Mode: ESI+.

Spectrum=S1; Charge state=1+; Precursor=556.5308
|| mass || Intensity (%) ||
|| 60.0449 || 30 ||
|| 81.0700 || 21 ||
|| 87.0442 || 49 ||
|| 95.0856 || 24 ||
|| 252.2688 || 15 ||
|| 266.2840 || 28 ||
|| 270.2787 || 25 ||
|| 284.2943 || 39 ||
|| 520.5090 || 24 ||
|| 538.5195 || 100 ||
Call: C34H70NO4+; most likely C34H69NO4 as [M+H]+. No structure assigned. Observed at 434 s.
Peak formulas, by exact mass: m/z 60.0449 C2H6NO+ | m/z 81.0700 C6H9+ | m/z 87.0442 C4H7O2+ | m/z 95.0856 C7H11+ | m/z 252.2688 C17H34N+ | m/z 266.2840 C18H36N+ | m/z 270.2787 C17H36NO+ | m/z 284.2943 C18H38NO+ | m/z 520.5090 C34H66NO2+ (2 H2O lost) | m/z 538.5195 C34H68NO3+ (H2O lost)

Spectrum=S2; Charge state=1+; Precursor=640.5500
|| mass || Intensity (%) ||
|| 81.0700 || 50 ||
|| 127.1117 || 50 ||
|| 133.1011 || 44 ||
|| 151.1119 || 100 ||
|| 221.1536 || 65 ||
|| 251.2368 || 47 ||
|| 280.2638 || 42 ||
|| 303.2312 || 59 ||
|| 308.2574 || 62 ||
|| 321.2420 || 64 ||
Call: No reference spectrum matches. Ranked ion formulas (unconfirmed): C38H74NO6+ (100% of fragment height). Assuming C38H74NO6+: main product ions: 321.2420 C20H33O3+, 308.2574 C19H34NO2+, 303.2312 C20H31O2+, 280.2638 C18H34NO+, 251.2368 C17H31O+, 221.1536 C14H21O2+, 151.1119 C10H15O+, 127.1117 C8H15O+, 81.0700 C6H9+. Observed at 436 s.

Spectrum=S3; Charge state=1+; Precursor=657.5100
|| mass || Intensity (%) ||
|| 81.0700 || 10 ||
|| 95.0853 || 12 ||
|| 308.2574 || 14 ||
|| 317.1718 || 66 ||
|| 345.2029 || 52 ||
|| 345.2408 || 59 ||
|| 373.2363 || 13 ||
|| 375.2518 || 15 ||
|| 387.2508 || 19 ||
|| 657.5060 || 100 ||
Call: Ion formula probably C39H70NaO6+. This scan alone may not settle the call. Observed at 434 s.
Peak formulas, by exact mass: m/z 81.0700 C6H9+ | m/z 95.0853 C7H11+ | m/z 317.1718 C17H26NaO4+ | m/z 345.2029 C19H30NaO4+ | m/z 373.2363 C21H34NaO4+ | m/z 387.2508 C22H36NaO4+ | m/z 657.5060 C39H70NaO6+ precursor

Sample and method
Sample origin: Homo sapiens
Mass spectrometer: Q Exactive
Clinical group: healthy
Extract: ethanol-water (9:1)
Method: C18 positive ESI, Q Exactive
Material: feces
Data set: Amerindians UrbanizationGradient
Tags: feces, urine, skin, urban
